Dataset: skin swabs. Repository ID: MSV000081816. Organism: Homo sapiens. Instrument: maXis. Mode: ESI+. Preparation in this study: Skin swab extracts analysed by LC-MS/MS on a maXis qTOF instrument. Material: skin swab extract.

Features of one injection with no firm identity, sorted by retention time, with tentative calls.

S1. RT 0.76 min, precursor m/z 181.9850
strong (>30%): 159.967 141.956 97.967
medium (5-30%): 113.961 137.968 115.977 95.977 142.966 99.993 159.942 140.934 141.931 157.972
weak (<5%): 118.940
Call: Likely inorganic or metal-containing ion. A better scan would help confirm this. Estimated probability 0.73.

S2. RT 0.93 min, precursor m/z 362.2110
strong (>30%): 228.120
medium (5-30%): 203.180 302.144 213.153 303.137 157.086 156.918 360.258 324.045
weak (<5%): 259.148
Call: Ranked ion formulas (unconfirmed): C16H32N3O4S+ (79% of fragment height).

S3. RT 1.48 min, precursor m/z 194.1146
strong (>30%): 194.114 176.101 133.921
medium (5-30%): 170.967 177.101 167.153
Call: Ion formula C9H17NNaO2+; adduct and structure open. This ion alone may not settle the call.

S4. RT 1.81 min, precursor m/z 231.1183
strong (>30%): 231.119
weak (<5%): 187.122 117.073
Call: Tentative composition C9H20NaO5+. This ion alone may not settle the call.

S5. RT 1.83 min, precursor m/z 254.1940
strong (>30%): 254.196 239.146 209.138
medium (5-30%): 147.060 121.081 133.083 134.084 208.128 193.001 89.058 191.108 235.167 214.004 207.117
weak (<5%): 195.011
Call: Losses from the precursor: C2H7N to 209.138.

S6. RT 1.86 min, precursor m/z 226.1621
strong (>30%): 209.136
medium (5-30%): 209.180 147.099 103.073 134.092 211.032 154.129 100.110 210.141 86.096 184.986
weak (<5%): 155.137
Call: Losses from the precursor: NH3 to 209.136. Small ions: 100.110 C6H14N+, 86.096 C5H12N+. Ranked ion formulas (unconfirmed): C13H24NS+ (37% of fragment height).

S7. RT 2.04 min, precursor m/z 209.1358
strong (>30%): 209.138 [precursor] 103.074 [C5H11O2+ (piece *CCOCCOC)]
medium (5-30%): 133.082 165.105 89.061 [C4H9O2+] 147.097
weak (<5%): 166.108 121.084 [C5H13O3+] 177.121 133.104 145.102 178.110 109.098 168.022
Call: [M+H]+ of C9H20O5, probably COCCOCCOCCOCCO. Estimated probability 0.72.
Ranked candidates for C9H20O5 [M+H]+: COCCOCCOCCOCCO: 0.72; something else: 0.28

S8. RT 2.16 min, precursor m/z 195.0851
strong (>30%): 195.086 [precursor]
medium (5-30%): 138.067 [C6H8N3O+]
weak (<5%): 107.045 139.900
Call: Tentative composition C6H12N4NaO2+. Estimated probability 0.51.

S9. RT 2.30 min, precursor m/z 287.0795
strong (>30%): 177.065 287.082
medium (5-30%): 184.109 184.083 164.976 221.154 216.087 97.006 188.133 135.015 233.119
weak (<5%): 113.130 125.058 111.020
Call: Ranked ion formulas (unconfirmed): C11H16N2O5P+ (64% of fragment height).

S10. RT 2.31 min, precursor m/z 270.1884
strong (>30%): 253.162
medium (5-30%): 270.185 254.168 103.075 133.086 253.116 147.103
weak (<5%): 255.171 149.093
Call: Losses from the precursor: NH3 to 253.162. Ranked ion formulas (unconfirmed): C15H28NOS+ (43% of fragment height).

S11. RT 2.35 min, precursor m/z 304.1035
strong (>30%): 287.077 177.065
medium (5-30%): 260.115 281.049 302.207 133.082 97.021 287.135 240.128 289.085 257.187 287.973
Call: Losses from the precursor: NH3 to 287.077, CO2 to 260.115.

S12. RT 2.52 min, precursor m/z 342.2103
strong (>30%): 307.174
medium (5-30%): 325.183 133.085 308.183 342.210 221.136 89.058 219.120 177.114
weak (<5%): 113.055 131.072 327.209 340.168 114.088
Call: Losses from the precursor: NH3 to 325.183, H2O + NH3 to 307.174. Ranked ion formulas (unconfirmed): C18H32NO3S+ (70% of fragment height); C14H32NO8+ (70% of fragment height). Assuming C18H32NO3S+: peaks explained: 325.183 C18H29O3S+, 307.174 C18H27O2S+.

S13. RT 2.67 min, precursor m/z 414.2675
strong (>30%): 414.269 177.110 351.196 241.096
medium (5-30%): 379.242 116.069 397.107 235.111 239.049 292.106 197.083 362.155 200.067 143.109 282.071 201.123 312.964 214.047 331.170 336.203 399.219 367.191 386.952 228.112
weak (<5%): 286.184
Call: Tentative composition C18H40NO9+. This ion alone may not settle the call.

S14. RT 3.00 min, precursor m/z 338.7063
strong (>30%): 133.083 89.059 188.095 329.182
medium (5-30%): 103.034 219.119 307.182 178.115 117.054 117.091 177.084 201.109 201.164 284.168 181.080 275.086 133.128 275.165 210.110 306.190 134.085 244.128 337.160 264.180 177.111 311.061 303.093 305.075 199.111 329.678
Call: Small ions: 117.054 C5H9O3+, 89.059 C4H9O2+. Commonly read as 89.059 (polyethylene glycol unit), though other structures fit.

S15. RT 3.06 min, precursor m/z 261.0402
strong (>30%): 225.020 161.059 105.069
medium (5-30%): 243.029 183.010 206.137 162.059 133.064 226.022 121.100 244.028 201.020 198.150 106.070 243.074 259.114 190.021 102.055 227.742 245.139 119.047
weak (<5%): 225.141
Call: Losses from the precursor: H2O to 243.029, 2 H2O to 225.020, C2H4O2 to 201.020. Small ions: 102.055 C4H8NO2+. Ranked ion formulas (unconfirmed): C10H13O6S+ (55% of fragment height).

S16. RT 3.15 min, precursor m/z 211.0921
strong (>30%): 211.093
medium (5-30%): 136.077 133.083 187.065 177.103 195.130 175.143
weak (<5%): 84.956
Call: Tentative composition C9H16NaO4+. This ion alone may not settle the call.
